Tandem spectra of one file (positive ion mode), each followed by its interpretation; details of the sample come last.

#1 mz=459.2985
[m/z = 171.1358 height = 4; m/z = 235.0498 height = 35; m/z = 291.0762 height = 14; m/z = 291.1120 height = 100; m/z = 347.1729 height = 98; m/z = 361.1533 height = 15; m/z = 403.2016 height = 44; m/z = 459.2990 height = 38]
C28H44O3P+; most likely C28H43O3P as [M+H]+. No structure assigned. It comes off at 28.3 min.

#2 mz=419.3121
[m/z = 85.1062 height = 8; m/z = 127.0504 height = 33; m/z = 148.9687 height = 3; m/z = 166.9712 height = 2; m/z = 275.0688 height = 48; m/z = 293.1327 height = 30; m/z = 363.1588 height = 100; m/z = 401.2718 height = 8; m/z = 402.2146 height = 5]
Ion formula C26H43O4+; adduct and structure open. A better scan would help confirm this. Much of the strong signal is not assigned to this ion. It comes off at 28.3 min.

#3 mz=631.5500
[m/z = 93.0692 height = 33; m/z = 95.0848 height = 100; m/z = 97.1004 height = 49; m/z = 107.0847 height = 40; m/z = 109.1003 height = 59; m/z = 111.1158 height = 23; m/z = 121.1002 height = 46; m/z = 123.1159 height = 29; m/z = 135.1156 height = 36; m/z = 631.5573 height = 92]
Ranked ion formulas (unconfirmed): C43H71N2O+, score 0.13. By mass alone: 135.1156 C10H15+, 123.1159 C9H15+, 121.1002 C9H13+, 111.1158 C8H15+, 109.1003 C8H13+, 107.0847 C8H11+, 97.1004 C7H13+, 95.0848 C7H11+, 93.0692 C7H9+. It comes off at 28.3 min.

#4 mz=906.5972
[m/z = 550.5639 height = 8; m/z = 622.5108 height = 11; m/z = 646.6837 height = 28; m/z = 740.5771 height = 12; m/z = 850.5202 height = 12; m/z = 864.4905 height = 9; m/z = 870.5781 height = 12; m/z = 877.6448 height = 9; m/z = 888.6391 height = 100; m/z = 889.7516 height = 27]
Ion formula probably C47H89NO13P+. This ion alone may not settle the call. Much of the strong signal is not assigned to this ion. It comes off at 28.4 min.

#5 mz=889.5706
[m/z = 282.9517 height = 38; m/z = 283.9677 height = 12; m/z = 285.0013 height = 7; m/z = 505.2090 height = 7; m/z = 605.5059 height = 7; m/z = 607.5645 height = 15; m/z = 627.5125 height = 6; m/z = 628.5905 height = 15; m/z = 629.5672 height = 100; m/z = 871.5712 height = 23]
Tentatively the lipid PI 38:3 (C47H85O13P, [M+H]+). A better scan would help confirm this. It comes off at 28.4 min.
Peak assignments: 629.5672: C38H77O6+ | 628.5905: C46H76+• | 627.5125: C37H71O7+

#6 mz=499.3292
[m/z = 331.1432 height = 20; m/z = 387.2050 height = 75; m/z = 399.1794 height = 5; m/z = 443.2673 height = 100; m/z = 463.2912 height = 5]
Ranked ion formulas (unconfirmed): C31H48O3P+, score 0.11. Precursor loses C4H8 to 443.2673. It comes off at 28.4 min.

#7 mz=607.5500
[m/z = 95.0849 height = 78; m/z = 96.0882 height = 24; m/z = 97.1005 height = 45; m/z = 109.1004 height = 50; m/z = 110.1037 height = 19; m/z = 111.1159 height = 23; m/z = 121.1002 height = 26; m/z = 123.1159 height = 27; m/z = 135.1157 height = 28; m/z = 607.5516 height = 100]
By mass alone: 135.1157 C10H15+, 123.1159 C9H15+, 121.1002 C9H13+, 111.1159 C8H15+, 109.1004 C8H13+, 97.1005 C7H13+, 95.0849 C7H11+. It comes off at 28.4 min.

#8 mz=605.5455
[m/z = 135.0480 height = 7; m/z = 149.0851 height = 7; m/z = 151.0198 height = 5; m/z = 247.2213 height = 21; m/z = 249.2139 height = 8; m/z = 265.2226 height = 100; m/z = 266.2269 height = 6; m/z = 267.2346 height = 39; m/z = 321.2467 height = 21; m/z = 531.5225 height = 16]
Ion formula C39H73O4+; adduct and structure open. A better scan would help confirm this. It comes off at 28.5 min.

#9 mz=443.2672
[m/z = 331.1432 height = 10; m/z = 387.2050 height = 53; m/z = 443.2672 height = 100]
Ion formula probably C27H40O3P+. Likely class: Benzene and substituted derivatives. It comes off at 28.5 min.
Peak assignments: 443.2672: precursor | 387.2050: C23H32O3P+ | 331.1432: C19H24O3P+

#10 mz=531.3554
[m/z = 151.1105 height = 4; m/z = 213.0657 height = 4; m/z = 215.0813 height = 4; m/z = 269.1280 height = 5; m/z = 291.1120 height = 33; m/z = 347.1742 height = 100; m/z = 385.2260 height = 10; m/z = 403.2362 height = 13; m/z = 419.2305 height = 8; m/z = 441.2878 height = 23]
C32H52O4P+; most likely C32H51O4P as [M+H]+. No structure assigned. Likely class: Benzene and substituted derivatives. It comes off at 28.5 min.
Peak assignments: 419.2305: C24H36O4P+ | 403.2362: C24H36O3P+ | 347.1742: C20H28O3P+ | 291.1120: C16H20O3P+ | 269.1280: C14H22O3P+ | 213.0657: C10H14O3P+
Structure candidates for C32H51O4P [M+H]+, most likely first: CC(C)(C)c1ccc(OP(OCCCCO)Oc2ccc(C(C)(C)C)cc2C(C)(C)C)c(C(C)(C)C)c1 (in silico) 0.15 | something else 0.85

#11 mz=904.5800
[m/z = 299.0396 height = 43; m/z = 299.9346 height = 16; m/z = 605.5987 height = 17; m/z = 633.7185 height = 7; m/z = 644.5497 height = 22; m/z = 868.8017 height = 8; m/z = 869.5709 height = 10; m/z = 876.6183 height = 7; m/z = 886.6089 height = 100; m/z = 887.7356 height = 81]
Ion formula C45H88NNaO13P+; adduct and structure open. This ion alone may not settle the call. Much of the strong signal is not assigned to this ion. It comes off at 28.5 min.

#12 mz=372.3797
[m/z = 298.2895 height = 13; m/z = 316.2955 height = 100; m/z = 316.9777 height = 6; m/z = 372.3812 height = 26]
Ion formula probably C23H50NO2+. A better scan would help confirm this. Much of the strong signal is not assigned to this ion. It comes off at 28.6 min.

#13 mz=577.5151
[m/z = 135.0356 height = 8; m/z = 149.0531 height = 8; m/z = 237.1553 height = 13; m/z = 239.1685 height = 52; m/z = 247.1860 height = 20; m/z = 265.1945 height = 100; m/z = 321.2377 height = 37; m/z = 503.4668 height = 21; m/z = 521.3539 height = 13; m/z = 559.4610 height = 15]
Ion formula C37H69O4+; adduct and structure open. A better scan would help confirm this. It comes off at 28.7 min.

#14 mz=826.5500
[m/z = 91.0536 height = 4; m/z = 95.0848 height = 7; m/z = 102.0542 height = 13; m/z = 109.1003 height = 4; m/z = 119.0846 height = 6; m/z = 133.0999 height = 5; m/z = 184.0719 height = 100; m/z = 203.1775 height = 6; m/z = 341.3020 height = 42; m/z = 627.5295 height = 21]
C45H81NO10P+; most likely C45H80NO10P as [M+H]+. No structure assigned. Likely class: Glycerophospholipids. A better scan would help confirm this. It comes off at 28.7 min.
Peak assignments: 627.5295: C41H71O4+ | 341.3020: C21H41O3+ | 203.1775: C15H23+ | 184.0719: C5H15NO4P+ | 133.0999: C10H13+ | 119.0846: C9H11+ | 102.0542: C4H8NO2+ | 95.0848: C7H11+
Structure candidates for C45H80NO10P [M+H]+, most likely first: CCCCCC=CCC=CCC=CCC=CCCCC(=O)OC(COC(=O)CCCCCCCCCCCCCCCCC)COP(=O)(O)OCCNCC(=O)O 0.20 | something else 0.80

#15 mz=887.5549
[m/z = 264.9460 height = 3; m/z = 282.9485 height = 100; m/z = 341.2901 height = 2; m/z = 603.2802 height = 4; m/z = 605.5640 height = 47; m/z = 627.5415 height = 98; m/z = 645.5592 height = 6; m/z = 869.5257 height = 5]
Ion formula probably C47H84O13P+. This ion alone may not settle the call. It comes off at 28.8 min.

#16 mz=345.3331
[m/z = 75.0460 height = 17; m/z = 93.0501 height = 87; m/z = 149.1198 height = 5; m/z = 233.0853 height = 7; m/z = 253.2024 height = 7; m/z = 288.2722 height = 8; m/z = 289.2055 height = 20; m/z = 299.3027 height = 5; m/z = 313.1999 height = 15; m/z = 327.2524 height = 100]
Ion formula probably C21H45O3+. Much of the strong signal is not assigned to this ion. It comes off at 28.8 min.

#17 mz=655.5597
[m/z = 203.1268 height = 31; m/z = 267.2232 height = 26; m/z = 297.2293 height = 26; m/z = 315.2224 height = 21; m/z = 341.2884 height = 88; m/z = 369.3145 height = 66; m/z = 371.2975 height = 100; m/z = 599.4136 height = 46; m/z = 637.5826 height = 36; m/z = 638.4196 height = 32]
Ion formula C43H75O4+; adduct and structure open. A better scan would help confirm this. It comes off at 28.9 min.

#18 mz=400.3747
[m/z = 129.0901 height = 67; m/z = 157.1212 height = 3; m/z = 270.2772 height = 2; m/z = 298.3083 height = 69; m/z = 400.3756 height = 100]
Ion formula probably C24H50NO3+. It comes off at 29.0 min.
Peak assignments: 400.3756: precursor | 298.3083: C19H40NO+ | 129.0901: C7H13O2+

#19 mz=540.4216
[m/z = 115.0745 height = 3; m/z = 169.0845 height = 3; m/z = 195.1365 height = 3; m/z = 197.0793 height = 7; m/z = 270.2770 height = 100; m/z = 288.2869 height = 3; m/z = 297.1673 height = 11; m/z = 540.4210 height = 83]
Ion formula probably C31H58NO6+. A better scan would help confirm this. It comes off at 29.1 min.
Peak assignments: 540.4210: precursor | 297.1673: C16H25O5+ | 270.2770: C17H36NO+ | 197.0793: C10H13O4+

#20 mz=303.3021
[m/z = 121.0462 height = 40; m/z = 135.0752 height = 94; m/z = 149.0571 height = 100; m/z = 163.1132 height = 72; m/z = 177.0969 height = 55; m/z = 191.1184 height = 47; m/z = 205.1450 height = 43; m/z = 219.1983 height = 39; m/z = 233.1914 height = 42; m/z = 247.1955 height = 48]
Ion formula C22H39+; adduct and structure open. A better scan would help confirm this. Much of the strong signal is not assigned to this ion. It comes off at 29.1 min.

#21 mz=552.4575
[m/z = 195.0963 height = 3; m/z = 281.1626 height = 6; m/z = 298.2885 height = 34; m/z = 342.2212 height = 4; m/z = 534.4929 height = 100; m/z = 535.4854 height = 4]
Ion formula probably C33H62NO5+. A better scan would help confirm this. It comes off at 29.1 min.

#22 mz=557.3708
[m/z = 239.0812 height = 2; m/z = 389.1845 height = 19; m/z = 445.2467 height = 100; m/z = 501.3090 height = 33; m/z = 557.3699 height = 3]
Ranked ion formulas (unconfirmed): C34H54O4P+, score 0.38. Precursor loses C4H8 to 501.3090. It comes off at 29.2 min.

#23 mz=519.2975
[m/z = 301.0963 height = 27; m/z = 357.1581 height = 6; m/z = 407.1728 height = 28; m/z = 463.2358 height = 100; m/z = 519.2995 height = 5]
Ranked ion formulas (unconfirmed): C33H44O3P+, score 0.32. Precursor loses C4H8 to 463.2358. It comes off at 29.2 min.

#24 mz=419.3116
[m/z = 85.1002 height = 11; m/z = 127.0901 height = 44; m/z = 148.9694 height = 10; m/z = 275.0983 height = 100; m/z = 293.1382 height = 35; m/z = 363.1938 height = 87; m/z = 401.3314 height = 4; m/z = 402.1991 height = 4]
Ion formula probably C26H43O4+. Much of the strong signal is not assigned to this ion. It comes off at 29.3 min.

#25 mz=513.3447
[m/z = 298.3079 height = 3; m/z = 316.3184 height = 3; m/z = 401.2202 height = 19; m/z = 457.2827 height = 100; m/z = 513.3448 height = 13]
Ion formula probably C32H50O3P+. It comes off at 29.3 min.
Peak assignments: 513.3448: precursor | 457.2827: C28H42O3P+ | 401.2202: C24H34O3P+
Structure candidates for C32H49O3P [M+H]+, most likely first: CC(C)COp1oc2c(C(C)(C)C)cc(C(C)(C)C)cc2c2cc(C(C)(C)C)cc(C(C)(C)C)c2o1 0.12 | CCCCOp1oc2c(C(C)(C)C)cc(C(C)(C)C)cc2c2cc(C(C)(C)C)cc(C(C)(C)C)c2o1 (in silico) 0.08 | CC(C)COp1oc2c(CC(C)C)cc(CC(C)C)cc2c2cc(CC(C)C)cc(CC(C)C)c2o1 0.04 | something else 0.76

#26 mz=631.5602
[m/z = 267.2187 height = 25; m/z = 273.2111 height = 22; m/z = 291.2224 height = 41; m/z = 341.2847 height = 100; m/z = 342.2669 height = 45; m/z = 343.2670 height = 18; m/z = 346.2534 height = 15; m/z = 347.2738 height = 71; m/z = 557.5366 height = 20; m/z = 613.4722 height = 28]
Ion formula C41H75O4+; adduct and structure open. A better scan would help confirm this. It comes off at 29.3 min.

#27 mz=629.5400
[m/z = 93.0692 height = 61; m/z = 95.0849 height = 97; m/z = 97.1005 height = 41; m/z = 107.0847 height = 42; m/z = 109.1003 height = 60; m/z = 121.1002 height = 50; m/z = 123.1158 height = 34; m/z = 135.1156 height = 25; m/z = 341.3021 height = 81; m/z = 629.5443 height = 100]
Ranked ion formulas (unconfirmed): C36H73N2O6+, score 0.55. Assuming C36H73N2O6+: peaks explained: 341.3021 C21H41O3+, 135.1156 C10H15+, 123.1158 C9H15+, 121.1002 C9H13+, 109.1003 C8H13+, 107.0847 C8H11+, 97.1005 C7H13+, 95.0849 C7H11+, 93.0692 C7H9+. It comes off at 29.3 min.

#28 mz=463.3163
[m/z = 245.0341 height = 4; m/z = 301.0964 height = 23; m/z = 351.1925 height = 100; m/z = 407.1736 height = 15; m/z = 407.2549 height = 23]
Ranked ion formulas (unconfirmed): C31H43O3+, score 0.42. Precursor loses C4H8 to 407.2549. It comes off at 29.5 min.

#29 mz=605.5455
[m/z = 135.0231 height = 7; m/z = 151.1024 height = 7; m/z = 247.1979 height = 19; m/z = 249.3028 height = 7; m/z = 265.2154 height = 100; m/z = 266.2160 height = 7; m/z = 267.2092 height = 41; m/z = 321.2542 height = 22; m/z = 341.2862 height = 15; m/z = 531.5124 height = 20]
Ion formula probably C39H73O4+. It comes off at 29.5 min.

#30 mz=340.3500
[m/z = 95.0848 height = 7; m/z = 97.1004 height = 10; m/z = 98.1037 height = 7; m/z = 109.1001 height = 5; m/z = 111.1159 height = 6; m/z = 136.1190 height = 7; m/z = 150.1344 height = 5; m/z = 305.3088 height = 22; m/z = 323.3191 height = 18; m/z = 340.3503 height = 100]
By mass alone: 111.1159 C8H15+, 109.1001 C8H13+, 97.1004 C7H13+, 95.0848 C7H11+. It comes off at 29.5 min.

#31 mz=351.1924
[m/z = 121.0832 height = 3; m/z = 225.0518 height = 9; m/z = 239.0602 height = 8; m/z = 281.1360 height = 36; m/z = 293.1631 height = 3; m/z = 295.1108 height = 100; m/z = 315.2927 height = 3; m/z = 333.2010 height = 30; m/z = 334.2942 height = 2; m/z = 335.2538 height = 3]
Ion formula C23H27O3+; adduct and structure open. A better scan would help confirm this. Much of the strong signal is not assigned to this ion. It comes off at 29.7 min.

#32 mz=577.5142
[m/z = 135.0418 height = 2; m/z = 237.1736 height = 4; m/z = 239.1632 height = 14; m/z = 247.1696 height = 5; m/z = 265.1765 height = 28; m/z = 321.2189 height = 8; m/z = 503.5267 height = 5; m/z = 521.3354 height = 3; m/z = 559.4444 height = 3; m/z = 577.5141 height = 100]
Ion formula C37H69O4+; adduct and structure open. A better scan would help confirm this. It comes off at 29.8 min.

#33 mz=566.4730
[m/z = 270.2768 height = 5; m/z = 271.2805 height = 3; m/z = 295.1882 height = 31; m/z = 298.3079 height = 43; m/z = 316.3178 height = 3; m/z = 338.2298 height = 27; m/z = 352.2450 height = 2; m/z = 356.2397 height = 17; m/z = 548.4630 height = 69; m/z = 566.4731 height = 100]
Ion formula probably C34H64NO5+. A better scan would help confirm this. It comes off at 29.8 min.
Peak assignments: 566.4731: precursor | 548.4630: C34H62NO4+ | 356.2397: C19H34NO5+ | 338.2298: C19H32NO4+ | 298.3079: C19H40NO+ | 295.1882: C17H27O4+ | 270.2768: C17H36NO+

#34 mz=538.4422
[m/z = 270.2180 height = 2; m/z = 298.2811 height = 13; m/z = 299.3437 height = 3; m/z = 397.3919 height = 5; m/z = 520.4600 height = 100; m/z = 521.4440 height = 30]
Ion formula probably C32H60NO5+. A better scan would help confirm this. Much of the strong signal is not assigned to this ion. It comes off at 29.9 min.

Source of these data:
Sample origin: Homo sapiens
Instrument: LTQ Orbitrap Velos
Preparation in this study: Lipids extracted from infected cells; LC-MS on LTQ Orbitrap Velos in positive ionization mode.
Material: cells
Method: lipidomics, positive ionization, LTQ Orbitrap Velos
Strain: 2B4
Time: 36 h post-infection
Treatment: mock infection
Dose: MOI 5
Dataset: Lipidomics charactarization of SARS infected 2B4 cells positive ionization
